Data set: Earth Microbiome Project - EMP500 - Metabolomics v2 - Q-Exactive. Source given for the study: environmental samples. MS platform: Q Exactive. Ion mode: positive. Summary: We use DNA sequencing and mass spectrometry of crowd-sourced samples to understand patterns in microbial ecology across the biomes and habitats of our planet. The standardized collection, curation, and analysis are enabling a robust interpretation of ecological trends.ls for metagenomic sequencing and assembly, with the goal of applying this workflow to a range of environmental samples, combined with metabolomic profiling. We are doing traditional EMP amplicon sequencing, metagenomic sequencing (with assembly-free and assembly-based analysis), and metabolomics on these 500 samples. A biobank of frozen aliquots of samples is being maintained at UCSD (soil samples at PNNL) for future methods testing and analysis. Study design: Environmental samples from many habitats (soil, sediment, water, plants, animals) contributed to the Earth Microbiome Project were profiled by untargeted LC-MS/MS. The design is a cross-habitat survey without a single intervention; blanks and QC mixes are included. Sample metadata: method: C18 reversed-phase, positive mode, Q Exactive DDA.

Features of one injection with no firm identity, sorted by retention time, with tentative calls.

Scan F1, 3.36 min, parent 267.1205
big peaks, 33-100%: 267.1203 [C12H20NaO5+ precursor]. mid-size peaks, 8-33%: 209.0785 [C9H14NaO4+ (loss of C3H6O)]. small peaks, 0-8%: 193.0511,239.9990.
Interpretation: Best ion formula, uncertain: C12H20NaO5+.
Chance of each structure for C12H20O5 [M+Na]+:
  CC1(C)OCC(C2OC2C2COC(C)(C)O2)O1 (0.07)
  CC1OC2OC(C)(C)OC2C2OC(C)(C)OC12 (0.03)
  something else (0.90)

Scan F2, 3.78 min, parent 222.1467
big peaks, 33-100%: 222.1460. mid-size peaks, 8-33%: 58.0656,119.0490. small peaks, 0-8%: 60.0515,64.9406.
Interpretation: Ion formula C11H21NNaO2+; adduct and structure open. Another ion of the same compound would help confirm this.

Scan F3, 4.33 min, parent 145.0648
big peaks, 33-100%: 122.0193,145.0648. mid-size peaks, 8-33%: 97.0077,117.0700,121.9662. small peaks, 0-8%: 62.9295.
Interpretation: Ion formula C10H9O+; adduct and structure open. May be an in-source fragment. Some main peaks are unassigned, so the spectrum may be mixed.
